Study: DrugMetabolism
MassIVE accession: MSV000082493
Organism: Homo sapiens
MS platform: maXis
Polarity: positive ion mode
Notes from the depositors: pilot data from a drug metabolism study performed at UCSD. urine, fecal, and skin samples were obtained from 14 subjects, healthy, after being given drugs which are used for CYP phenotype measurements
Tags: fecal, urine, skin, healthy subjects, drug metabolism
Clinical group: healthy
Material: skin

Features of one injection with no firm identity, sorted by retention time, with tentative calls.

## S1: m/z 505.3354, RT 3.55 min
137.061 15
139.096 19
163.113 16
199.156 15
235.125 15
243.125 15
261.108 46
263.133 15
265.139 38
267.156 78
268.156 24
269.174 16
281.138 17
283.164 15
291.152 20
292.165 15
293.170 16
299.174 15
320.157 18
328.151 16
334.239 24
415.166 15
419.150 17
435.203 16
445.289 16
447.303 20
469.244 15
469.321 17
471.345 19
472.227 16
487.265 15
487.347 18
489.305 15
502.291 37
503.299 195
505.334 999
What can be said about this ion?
Tentative composition C24H50NaO9+. Another ion of the same compound would help confirm this.

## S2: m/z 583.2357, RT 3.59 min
201.123 15 C12H18NaO+
217.082 15 C11H14NaO3+
219.143 12
223.097 14 C12H15O4+
233.077 13 C11H14NaO4+
249.188 11
271.088 14
283.129 17
311.101 12
321.203 13
344.155 16
347.183 14
356.174 16
359.093 16
366.230 21
375.208 14
378.233 13
403.172 33 C20H28NaO7+
414.151 13
419.178 21
463.189 98
464.195 30
465.275 16
481.203 17
521.354 13
523.160 12
523.215 236
524.211 60
525.222 19
551.341 14
579.372 21
580.357 105
581.288 43
581.357 122
581.416 18
583.237 999 C26H40NaO13+ precursor
Which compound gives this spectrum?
Tentative composition C26H40NaO13+. A better scan would help confirm this. (p = 0.71)

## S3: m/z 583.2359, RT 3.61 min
129.065 9
159.092 9
183.114 9
201.125 44
227.122 8
261.102 13
261.152 16
267.131 9
267.153 12 C13H24NaO4+
283.133 8 C18H19O3+
284.138 8
306.145 10
321.170 10 C18H25O5+
337.101 19
340.209 11
343.154 15 C18H24NaO5+
344.152 10
345.131 17 C17H22NaO6+
345.177 10 C13H29O10+
347.183 9
379.243 9
403.168 28 C20H28NaO7+
404.180 15
461.682 8
463.197 84
464.196 24
506.025 12
523.212 107 C24H36NaO11+
524.219 51
525.225 12
565.332 9
580.353 93
581.181 10
581.256 26
581.363 92
583.235 999 C26H40NaO13+ precursor
What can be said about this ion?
Tentative composition C26H40NaO13+. A better scan would help confirm this. (p = 0.78)

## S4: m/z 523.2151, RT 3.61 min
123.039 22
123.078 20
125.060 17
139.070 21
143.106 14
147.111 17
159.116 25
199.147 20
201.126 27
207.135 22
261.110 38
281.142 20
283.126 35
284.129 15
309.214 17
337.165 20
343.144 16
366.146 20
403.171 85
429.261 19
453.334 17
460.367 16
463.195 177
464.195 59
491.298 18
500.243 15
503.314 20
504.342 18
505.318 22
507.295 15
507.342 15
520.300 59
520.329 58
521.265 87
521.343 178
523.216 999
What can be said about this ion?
Tentative composition C24H36NaO11+. A better scan would help confirm this.

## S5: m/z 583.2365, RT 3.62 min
111.074 9
139.106 13
143.084 26
149.055 12 C7H10NaO2+
159.115 10
195.096 9
201.123 46 C12H18NaO+
223.126 11
243.154 10 C11H24NaO4+
261.143 22 C14H22NaO3+
266.144 10
267.158 43
307.195 11
323.189 11
331.152 10
343.155 15 C13H27O10+
349.194 9
361.175 12 C24H25O3+
379.211 10
393.218 10
403.173 55 C20H28NaO7+
438.254 11
459.164 9
463.197 98 C24H31O9+
464.196 10
465.194 13
509.361 14
523.214 239
523.297 11
524.213 74
579.346 20
580.352 67
581.261 16
581.332 61
581.366 65
583.237 999 C26H40NaO13+ precursor
What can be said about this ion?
Tentative composition C26H40NaO13+. A better scan would help confirm this. (p = 0.77)

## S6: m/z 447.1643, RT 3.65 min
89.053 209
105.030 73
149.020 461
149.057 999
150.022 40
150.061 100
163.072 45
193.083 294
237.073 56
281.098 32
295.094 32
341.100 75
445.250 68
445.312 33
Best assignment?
Likely formula C23H26O9 ([M+H]+, ion C23H27O9+). Some main peaks are unassigned, so the spectrum may be mixed.

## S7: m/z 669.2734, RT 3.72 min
169.097 12
209.128 8
210.112 7
227.143 22 C16H19O+
228.138 7
287.158 19 C16H24NaO3+
309.144 7
333.175 11
337.035 7
337.104 189
337.195 11
338.107 48
339.111 7
353.099 180
353.192 7
354.102 44
355.100 8
429.194 19 C17H33O12+
489.206 25 C24H34NaO9+
491.217 8
524.182 7
549.227 51
550.237 18
609.253 141
610.256 76
611.263 12
635.312 9
637.309 7
645.127 7
651.412 7
652.446 7
666.306 7
666.364 11
667.255 13
667.331 41
669.273 999 C30H46NaO15+ precursor
Which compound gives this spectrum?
Tentative composition C30H46NaO15+. (p = 0.69)

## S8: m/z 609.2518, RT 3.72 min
153.050 14 C6H10NaO3+
167.144 14
169.098 20
183.097 14 C8H16NaO3+
183.123 12
185.126 21
191.131 11
211.086 11
227.139 70 C14H20NaO+
228.143 15
249.122 17 C16H18NaO+
265.142 10
291.162 12
303.130 11 C10H23O10+
337.108 53
338.107 10
343.200 11
358.219 10
369.105 14 C13H21O12+
369.171 17 C15H29O10+
371.147 12 C19H24NaO6+
425.724 11
426.222 11
429.186 26 C22H30NaO7+
489.211 81
490.204 23
521.316 12
549.232 210
550.234 59
551.242 14
570.342 15
588.339 11
606.324 18
607.314 39
607.359 28
609.251 999 C28H42NaO13+ precursor
What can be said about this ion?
Tentative composition C28H42NaO13+. (p = 0.60)

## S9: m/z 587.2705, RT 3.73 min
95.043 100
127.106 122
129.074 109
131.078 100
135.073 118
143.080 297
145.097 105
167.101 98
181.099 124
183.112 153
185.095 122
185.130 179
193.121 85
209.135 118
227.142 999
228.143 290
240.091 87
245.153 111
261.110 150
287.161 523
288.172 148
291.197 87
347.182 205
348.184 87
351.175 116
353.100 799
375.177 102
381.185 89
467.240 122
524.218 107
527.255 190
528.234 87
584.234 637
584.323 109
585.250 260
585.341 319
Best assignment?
Ion formula C28H43O13+; adduct and structure open. Another ion of the same compound would help confirm this. Some main peaks are unassigned, so the spectrum may be mixed.

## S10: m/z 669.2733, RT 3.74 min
169.100 9 C13H13+
185.130 8
227.142 26
245.150 9
287.158 9
337.103 218
337.195 18
338.108 35
353.099 136
354.099 37
369.155 7
429.188 22 C22H30NaO7+
430.185 8
489.206 24 C24H34NaO9+
490.212 7
549.232 62
550.242 24
609.253 136
610.258 48
611.292 7
666.353 9
666.433 8
667.272 10
667.328 21
667.399 9
669.273 999 C30H46NaO15+ precursor
What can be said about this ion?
Tentative composition C30H46NaO15+. (p = 0.69)

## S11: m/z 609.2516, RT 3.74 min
169.100 30 C13H13+
209.113 18 C10H18NaO3+
219.094 14
227.133 29
252.120 12
279.151 22
291.176 14 C21H23O+
293.182 14
321.160 13
325.225 12
337.109 29
347.175 14
353.102 42 C11H22NaO11+
365.221 24
367.107 14
369.165 33 C20H26NaO5+
369.225 13
370.099 12
373.230 15 C21H34NaO4+
423.073 12
429.186 30 C22H30NaO7+
437.220 13 C23H33O8+
444.254 14
465.262 12
489.207 83
490.215 28
549.231 109
550.236 62
551.228 12
592.364 13
593.359 20
606.332 20
606.380 34
607.308 109
607.382 29
609.252 999 C28H42NaO13+ precursor
What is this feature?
Tentative composition C28H42NaO13+. (p = 0.60)

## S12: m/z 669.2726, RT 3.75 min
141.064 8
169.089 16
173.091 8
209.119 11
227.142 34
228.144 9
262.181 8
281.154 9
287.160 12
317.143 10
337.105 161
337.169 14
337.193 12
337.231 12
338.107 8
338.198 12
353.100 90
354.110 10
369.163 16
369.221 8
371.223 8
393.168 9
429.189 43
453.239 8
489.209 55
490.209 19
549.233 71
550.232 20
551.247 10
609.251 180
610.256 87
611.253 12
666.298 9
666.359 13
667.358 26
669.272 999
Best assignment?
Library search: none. No formula scored well. Losses from the precursor: C2H4O2 to 609.251, C6H12O6 to 489.209.

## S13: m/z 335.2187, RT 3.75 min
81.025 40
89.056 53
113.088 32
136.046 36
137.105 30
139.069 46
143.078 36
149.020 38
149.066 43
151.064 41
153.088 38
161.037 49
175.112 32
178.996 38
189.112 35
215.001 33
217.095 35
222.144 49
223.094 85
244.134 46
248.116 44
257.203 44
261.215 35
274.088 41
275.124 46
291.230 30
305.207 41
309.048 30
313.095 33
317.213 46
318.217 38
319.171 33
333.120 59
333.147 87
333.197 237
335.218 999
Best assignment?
Tentative composition C20H31O4+. A better scan would help confirm this.

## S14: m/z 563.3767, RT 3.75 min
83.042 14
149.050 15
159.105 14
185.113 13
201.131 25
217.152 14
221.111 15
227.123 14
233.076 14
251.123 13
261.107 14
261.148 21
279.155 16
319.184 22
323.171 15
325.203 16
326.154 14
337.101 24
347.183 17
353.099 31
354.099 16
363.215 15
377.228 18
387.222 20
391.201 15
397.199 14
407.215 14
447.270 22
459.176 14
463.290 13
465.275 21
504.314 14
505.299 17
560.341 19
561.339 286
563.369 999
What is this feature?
Tentative composition C27H56NaO10+. Another ion of the same compound would help confirm this.

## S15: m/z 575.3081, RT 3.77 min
171.095 84
189.107 111
213.111 206 C11H17O4+
227.126 678 C12H19O4+
228.126 152
245.141 72
261.106 315
262.104 88
283.152 98 C15H23O5+
335.186 84 C19H27O5+
336.189 84
337.105 999
338.108 254
351.173 93
363.208 142
365.136 335
365.197 159 C20H29O6+
366.139 94
369.191 266 C19H29O7+
379.210 97 C21H31O6+
383.204 309 C20H31O7+
387.200 316 C19H31O8+
388.202 75
401.219 415 C20H33O8+
402.226 80
415.234 103 C21H35O8+
416.244 76
521.271 102 C28H41O9+
521.346 101
539.289 446
540.286 80
557.295 428 C28H45O11+
558.297 144
572.297 80
573.309 260
575.314 347
What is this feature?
Ion formula C28H47O12+; adduct and structure open. Likely class: Glycerolipids. (p = 0.97)

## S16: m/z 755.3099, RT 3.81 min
143.079 15
163.072 12 C8H12NaO2+
177.090 20 C11H13O2+
183.114 16
195.116 27 C15H15+
225.120 12
227.118 15
239.143 13 C17H19O+
243.056 13
253.153 15 C16H22NaO+
254.160 15
310.015 12
359.145 11
369.203 13
385.191 19
406.255 14
427.237 12
455.208 15
461.352 14
511.252 18
525.817 11
575.242 26 C28H40NaO11+
576.241 14
593.241 11
602.341 12
635.268 121
636.273 26
695.291 206
695.352 15
696.298 65
697.290 33
751.396 20
752.426 14
753.393 23
753.471 16
755.309 999 C34H52NaO17+ precursor
Best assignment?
Tentative composition C34H52NaO17+. A better scan would help confirm this. (p = 0.77)
